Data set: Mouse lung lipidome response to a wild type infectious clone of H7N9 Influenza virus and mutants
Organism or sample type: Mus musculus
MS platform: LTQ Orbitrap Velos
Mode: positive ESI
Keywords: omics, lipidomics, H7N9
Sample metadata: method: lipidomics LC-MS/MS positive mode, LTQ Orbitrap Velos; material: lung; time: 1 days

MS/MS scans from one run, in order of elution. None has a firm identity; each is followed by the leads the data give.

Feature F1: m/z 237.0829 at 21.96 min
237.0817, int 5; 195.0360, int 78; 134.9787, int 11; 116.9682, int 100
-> Reads as calcium adduct ion (CaC8H21O3S+). Estimated probability 0.93.

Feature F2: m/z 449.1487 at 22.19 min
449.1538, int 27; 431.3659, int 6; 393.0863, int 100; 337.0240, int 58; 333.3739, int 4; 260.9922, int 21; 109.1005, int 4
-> Best ion formula, uncertain: C19H31O8P2+. This scan alone may not settle the call. Estimated probability 0.69.
Ranked candidates for C19H30O8P2 [M+H]+: 0.32 CC(C)(C)c1ccc(OP2(=O)OCC3(COP(=O)(O)OC3)CO2)c(C(C)(C)C)c1; 0.68 other

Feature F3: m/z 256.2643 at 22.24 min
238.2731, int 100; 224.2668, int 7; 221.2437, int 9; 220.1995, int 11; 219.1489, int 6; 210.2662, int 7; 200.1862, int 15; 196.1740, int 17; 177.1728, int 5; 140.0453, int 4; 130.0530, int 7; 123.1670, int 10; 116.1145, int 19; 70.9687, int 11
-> Best ion formula, uncertain: C16H34NO+. This scan alone may not settle the call. Some main peaks are unassigned, so the spectrum may be mixed.

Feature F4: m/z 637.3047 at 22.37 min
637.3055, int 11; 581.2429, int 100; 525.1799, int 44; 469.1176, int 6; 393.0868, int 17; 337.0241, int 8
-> Tentatively CC(C)(C)c1ccc(OP2(=O)OCC3(CO2)COP(=O)(Oc2ccc(C(C)(C)C)cc2C(C)(C)C)OC3)c(C(C)(C)C)c1 (C33H50O8P2, [M+H]+). This scan alone may not settle the call. Estimated probability 0.60.
Ranked candidates for C33H50O8P2 [M+H]+: 0.60 CC(C)(C)c1ccc(OP2(=O)OCC3(CO2)COP(=O)(Oc2ccc(C(C)(C)C)cc2C(C)(C)C)OC3)c(C(C)(C)C)c1; 0.40 other

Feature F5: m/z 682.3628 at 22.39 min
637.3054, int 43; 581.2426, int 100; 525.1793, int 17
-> Candidate ion formulas, none certain: C31H56NO15+ (100% of fragment height). If C31H56NO15+: assigned ions: 637.3054 C29H49O15+, 581.2426 C25H41O15+, 525.1793 C21H33O15+. Neutral losses: C2H7N to 637.3054.

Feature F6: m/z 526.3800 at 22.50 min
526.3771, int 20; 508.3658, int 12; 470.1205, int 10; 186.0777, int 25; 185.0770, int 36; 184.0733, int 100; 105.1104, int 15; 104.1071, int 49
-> Best ion formula, uncertain: C26H55NO7P+. The selected precursor is its M+2 isotope peak. Estimated probability 0.79.

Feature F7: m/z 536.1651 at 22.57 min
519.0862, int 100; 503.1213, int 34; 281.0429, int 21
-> Likely siloxane background ion. This scan alone may not settle the call. Estimated probability 0.93.

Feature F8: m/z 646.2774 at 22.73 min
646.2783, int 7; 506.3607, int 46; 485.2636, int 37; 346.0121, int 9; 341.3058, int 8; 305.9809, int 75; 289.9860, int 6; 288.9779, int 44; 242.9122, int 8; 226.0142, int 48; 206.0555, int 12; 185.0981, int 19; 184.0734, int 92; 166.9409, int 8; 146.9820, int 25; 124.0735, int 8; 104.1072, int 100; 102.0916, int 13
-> Low-mass fragments fit 104.1072 C5H14NO+, 102.0916 C5H12NO+. Commonly read as 104.1072 (choline), though other structures fit.

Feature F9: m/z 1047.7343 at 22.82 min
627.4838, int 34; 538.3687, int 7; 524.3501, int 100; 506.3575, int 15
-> Composition C52H109N2O14P2+; not identified further. This scan alone may not settle the call. Some main peaks are unassigned, so the spectrum may be mixed.

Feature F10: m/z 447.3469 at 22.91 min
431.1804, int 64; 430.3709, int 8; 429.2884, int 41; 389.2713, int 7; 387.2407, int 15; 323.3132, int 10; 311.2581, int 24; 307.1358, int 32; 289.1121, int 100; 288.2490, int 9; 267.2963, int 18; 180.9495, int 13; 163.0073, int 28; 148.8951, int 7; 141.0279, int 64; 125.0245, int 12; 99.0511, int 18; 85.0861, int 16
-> Best ion formula, uncertain: C28H47O4+. This scan alone may not settle the call. Some main peaks are unassigned, so the spectrum may be mixed.

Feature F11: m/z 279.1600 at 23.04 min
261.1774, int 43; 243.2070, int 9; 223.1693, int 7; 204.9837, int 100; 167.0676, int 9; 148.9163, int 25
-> Composition C16H23O4+; not identified further. This scan alone may not settle the call. Some main peaks are unassigned, so the spectrum may be mixed.

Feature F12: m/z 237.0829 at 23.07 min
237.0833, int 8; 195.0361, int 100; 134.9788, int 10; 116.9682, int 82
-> Reads as calcium adduct ion (CaC8H21O3S+). Estimated probability 0.93.

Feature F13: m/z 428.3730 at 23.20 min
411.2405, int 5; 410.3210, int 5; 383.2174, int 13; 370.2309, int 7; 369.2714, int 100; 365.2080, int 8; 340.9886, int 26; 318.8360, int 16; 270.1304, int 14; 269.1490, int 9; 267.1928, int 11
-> Best ion formula, uncertain: C25H50NO4+. Some main peaks are unassigned, so the spectrum may be mixed.

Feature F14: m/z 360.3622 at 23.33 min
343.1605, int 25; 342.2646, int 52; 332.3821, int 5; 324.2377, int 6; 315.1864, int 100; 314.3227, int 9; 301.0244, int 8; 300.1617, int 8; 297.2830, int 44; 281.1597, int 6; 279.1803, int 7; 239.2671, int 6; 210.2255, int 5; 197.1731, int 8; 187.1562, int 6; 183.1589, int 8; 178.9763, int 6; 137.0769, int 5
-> Composition C25H46N+; not identified further. This scan alone may not settle the call.

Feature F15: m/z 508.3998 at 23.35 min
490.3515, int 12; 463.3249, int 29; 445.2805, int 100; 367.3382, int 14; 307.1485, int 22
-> Best ion formula, uncertain: C30H54NO5+. This scan alone may not settle the call. Some main peaks are unassigned, so the spectrum may be mixed.

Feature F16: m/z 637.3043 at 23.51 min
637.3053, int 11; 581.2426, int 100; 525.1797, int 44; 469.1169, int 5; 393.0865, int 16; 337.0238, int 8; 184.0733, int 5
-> Candidate ion formulas, none certain: C27H50NaO15+ (96% of fragment height). Neutral losses: C4H8 to 581.2426.

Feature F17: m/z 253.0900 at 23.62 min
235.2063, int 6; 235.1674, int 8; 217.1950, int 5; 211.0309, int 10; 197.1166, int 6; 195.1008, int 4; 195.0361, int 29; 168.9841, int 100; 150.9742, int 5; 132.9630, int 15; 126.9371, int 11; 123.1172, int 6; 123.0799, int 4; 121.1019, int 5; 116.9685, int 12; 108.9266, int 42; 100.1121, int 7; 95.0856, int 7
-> Low-mass fragments fit 123.1172 C9H15+, 95.0856 C7H11+.

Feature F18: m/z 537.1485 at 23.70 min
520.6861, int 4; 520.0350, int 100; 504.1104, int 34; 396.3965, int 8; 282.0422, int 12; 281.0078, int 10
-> Likely siloxane background ion. This scan alone may not settle the call. Estimated probability 0.93.

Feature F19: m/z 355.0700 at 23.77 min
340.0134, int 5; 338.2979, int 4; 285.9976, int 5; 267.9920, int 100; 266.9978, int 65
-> Likely siloxane background ion. This scan alone may not settle the call. Estimated probability 0.93.

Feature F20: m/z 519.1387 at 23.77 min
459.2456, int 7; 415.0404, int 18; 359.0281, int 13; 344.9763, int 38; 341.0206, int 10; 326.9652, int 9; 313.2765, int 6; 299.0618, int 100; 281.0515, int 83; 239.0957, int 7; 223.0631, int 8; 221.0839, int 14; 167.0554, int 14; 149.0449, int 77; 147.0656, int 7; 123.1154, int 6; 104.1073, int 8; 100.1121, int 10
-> Low-mass fragments fit 104.1073 C5H14NO+, 100.1121 C6H14N+.

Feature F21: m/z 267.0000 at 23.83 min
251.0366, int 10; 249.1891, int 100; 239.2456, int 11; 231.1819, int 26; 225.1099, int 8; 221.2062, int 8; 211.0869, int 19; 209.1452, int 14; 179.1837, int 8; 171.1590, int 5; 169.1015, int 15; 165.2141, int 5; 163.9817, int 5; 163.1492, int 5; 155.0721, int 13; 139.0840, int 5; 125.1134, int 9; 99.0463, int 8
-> Likely inorganic or metal-containing ion. This scan alone may not settle the call. Estimated probability 0.78.

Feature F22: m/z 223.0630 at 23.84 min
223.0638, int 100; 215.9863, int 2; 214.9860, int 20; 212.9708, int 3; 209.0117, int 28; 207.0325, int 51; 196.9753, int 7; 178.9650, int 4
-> Likely siloxane background ion. Estimated probability 0.95.

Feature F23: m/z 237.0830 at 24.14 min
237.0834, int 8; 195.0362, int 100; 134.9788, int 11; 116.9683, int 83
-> Reads as calcium adduct ion (CaC8H21O3S+). Estimated probability 0.93.

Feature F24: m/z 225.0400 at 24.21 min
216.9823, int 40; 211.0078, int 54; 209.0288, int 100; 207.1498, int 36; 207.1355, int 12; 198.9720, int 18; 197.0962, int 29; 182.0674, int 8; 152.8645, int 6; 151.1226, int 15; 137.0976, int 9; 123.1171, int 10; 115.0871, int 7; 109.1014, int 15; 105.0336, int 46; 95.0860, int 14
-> Unknown.

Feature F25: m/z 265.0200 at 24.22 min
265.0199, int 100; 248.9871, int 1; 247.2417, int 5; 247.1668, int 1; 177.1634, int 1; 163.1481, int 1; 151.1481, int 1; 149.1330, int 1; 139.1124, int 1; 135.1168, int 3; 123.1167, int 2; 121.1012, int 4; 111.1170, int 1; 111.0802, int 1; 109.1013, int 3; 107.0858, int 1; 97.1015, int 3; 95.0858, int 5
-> Unknown.
